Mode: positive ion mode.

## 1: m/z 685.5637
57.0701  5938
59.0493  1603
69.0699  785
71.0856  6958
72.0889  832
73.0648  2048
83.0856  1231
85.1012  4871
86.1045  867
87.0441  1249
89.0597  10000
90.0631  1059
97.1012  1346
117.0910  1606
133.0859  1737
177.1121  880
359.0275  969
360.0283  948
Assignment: Tentatively CCCCCCCCCCCCCCCCOCC(C)OCC(C)OCCOCCOCCOCCOCCOCCOCCO or a related isomer (C36H74O10, [M+NH4]+). What was isolated is the M+1 isotope of that ion. Estimated probability 0.51. RT 22.8 min.

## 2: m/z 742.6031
57.0701  6250 "C4H9+"
59.0493  1610 "C3H7O+"
69.0700  813 "C5H9+"
71.0856  7305 "C5H11+"
73.0648  2379 "C4H9O+"
83.0855  1130 "C6H11+"
85.1012  5327 "C6H13+"
87.0441  1229 "C4H7O2+"
89.0597  10000
97.1012  1299 "C7H13+"
99.1168  981 "C7H15+"
111.1168  807 "C8H15+"
117.0910  1968 "C6H13O2+"
133.0859  1743
177.1121  1155
490.2491  616
491.2611  1510
492.2647  2472
Assignment: C39H84NO11+; most likely C39H80O11 as [M+NH4]+. No structure assigned. Class: Organooxygen compounds. Estimated probability 0.85. RT 22.9 min.
Ranked candidates for C39H80O11 [M+NH4]+: 0.05 CCCCCCCCCCCCOCCOCCOCCOCCOCCOCCOCCOCCOCCOCCOCCCCCCC; 0.05 CCCCCCCCCCCCOCCOCCOCCOCC(C)OCC(C)OCC(C)OCC(C)OCC(C)OCC(C)OCC(C)O (in silico); 0.03 CCCCCCCCCCCCOCC(C)OCC(C)OCC(C)OCC(C)OCC(C)OCC(C)OCC(C)OCCOCCOCCO (in silico); 0.87 something else

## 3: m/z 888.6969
69.0699  871 "C5H9+"
71.0856  7109 "C5H11+"
73.0285  289
73.0648  2634 "C4H9O+"
83.0855  1141 "C6H11+"
85.1012  5200 "C6H13+"
87.0441  1659 "C4H7O2+"
89.0597  10000 "C4H9O2+"
97.1012  1265 "C7H13+"
99.1169  869 "C7H15+"
111.1168  599 "C8H15+"
113.1325  383
117.0910  2668 "C6H13O2+"
127.1482  304
129.0911  391
131.1066  312
133.0859  2297 "C6H13O3+"
177.1121  965 "C8H17O4+"
Assignment: Ion formula probably C46H98NO14+. Estimated probability 0.72. RT 23.0 min.

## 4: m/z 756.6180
57.0701  5659 "C4H9+"
59.0493  2837 "C3H7O+"
69.0700  623 "C5H9+"
71.0856  7217 "C5H11+"
73.0648  1375 "C4H9O+"
83.0856  648 "C6H11+"
85.1012  4868 "C6H13+"
87.0441  1069 "C4H7O2+"
87.0805  507 "C5H11O+"
89.0597  10000
97.1012  952 "C7H13+"
99.1168  937 "C7H15+"
111.1169  495 "C8H15+"
113.1325  524 "C8H17+"
117.0911  1425 "C6H13O2+"
131.1066  721 "C7H15O2+"
133.0859  1533
177.1122  1091
Assignment: Tentatively CCCCCCCCCCCCCCCOCC(C)OCC(C)OCC(C)OCC(C)OCC(C)OCCOCCOCCOCCOCCO or a related isomer (C40H82O11, [M+NH4]+). Estimated probability 0.52. RT 23.0 min.

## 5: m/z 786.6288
57.0701  6440 "C4H9+"
59.0493  1790 "C3H7O+"
71.0856  7349 "C5H11+"
73.0648  2720 "C4H9O+"
79.0542  1426 "C6H7+"
81.0699  1547 "C6H9+"
83.0855  1487 "C6H11+"
85.1012  5171 "C6H13+"
87.0441  1318 "C4H7O2+"
89.0597  10000
91.0542  2474 "C7H7+"
93.0700  1548 "C7H9+"
97.1012  1716 "C7H13+"
105.0699  1432 "C8H9+"
117.0910  2450 "C6H13O2+"
133.0859  2163
133.1011  2147 "C10H13+"
305.2105  3110 "C19H29O3+"
Assignment: C41H88NO12+; most likely C41H84O12 as [M+NH4]+. No structure assigned. Estimated probability 0.87. RT 23.0 min.
Ranked candidates for C41H84O12 [M+NH4]+: 0.09 CCCCCCCCCCCCOCC(C)OCC(C)OCC(C)OCC(C)OCC(C)OCC(C)OCC(C)OCCOCCOCCOCCO (in silico); 0.07 CCCCCCCCCCCCCCOCC(C)OCC(C)OCC(C)OCC(C)OCC(C)OCCOCCOCCOCCOCCOCCO; 0.07 CCCCCCCCCCCCCOCC(C)OCC(C)OCC(C)OCC(C)OCC(C)OCC(C)OCCOCCOCCOCCOCCO; 0.77 something else

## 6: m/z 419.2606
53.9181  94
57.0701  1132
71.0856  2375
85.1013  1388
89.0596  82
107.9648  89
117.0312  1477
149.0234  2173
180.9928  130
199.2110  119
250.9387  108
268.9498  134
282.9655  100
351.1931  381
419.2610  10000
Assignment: Small ions: 85.1013 C6H13+, 71.0856 C5H11+, 57.0701 C4H9+. Candidate ion formulas, none certain: C19H40NaO8+, score 0.09. RT 23.3 min.

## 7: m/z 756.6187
57.0701  7900 "C4H9+"
59.0493  2981 "C3H7O+"
69.0699  1372 "C5H9+"
71.0856  9878 "C5H11+"
73.0648  1915 "C4H9O+"
83.0855  1837 "C6H11+"
85.1012  6631 "C6H13+"
87.0441  1235 "C4H7O2+"
87.0804  606 "C5H11O+"
89.0597  10000
97.1012  2585 "C7H13+"
99.1169  1425 "C7H15+"
111.1169  1487 "C8H15+"
113.1325  711 "C8H17+"
117.0910  2988 "C6H13O2+"
133.0859  2164
141.1637  512 "C10H21+"
177.1120  735
Assignment: Tentatively CCCCCCCCCCCCCCCOCC(C)OCC(C)OCC(C)OCC(C)OCC(C)OCCOCCOCCOCCOCCO or a related isomer (C40H82O11, [M+NH4]+). Class: Organooxygen compounds. Estimated probability 0.52. RT 23.4 min.

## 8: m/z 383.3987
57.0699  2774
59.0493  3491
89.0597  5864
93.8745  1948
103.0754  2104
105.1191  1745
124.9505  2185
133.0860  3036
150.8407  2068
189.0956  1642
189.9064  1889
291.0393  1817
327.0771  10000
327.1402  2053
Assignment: Small ions: 133.0860 C6H13O3+, 103.0754 C5H11O2+, 89.0597 C4H9O2+, 59.0493 C3H7O+, 57.0699 C4H9+. RT 23.5 min.

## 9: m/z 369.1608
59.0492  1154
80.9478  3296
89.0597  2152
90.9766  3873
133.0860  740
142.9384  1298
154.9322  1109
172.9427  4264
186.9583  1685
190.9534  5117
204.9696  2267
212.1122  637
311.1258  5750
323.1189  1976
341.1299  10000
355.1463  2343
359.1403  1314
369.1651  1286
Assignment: Mass differences fit C2H4 to 341.1299, C2H6O to 323.1189. Small ions: 133.0860 C6H13O3+, 89.0597 C4H9O2+, 59.0492 C3H7O+. RT 24.7 min.

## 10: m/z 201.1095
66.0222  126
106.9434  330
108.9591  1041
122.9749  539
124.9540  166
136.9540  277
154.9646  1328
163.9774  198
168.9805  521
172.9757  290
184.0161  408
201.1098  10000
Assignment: Reads as inorganic or metal-containing ion. Estimated probability 0.80. RT 24.9 min.

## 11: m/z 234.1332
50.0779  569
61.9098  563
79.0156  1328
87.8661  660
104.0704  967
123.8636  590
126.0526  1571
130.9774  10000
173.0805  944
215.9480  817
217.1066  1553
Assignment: Ion formula probably C10H20NO5+. Another ion of the same compound would help confirm this. RT 25.5 min.

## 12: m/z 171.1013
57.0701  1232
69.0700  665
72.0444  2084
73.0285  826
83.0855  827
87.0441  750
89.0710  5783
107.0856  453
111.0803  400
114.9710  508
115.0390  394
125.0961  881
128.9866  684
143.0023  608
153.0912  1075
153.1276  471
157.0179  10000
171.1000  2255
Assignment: Ion formula probably C9H15O3+. Another ion of the same compound would help confirm this. RT 29.9 min.

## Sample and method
Acquired on: Q Exactive HF
Extract: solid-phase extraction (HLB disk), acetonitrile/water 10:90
Material: river surface water
Method: LC-HRMS Q Exactive HF, positive mode
Setting: river, Luxembourg monitoring
Study: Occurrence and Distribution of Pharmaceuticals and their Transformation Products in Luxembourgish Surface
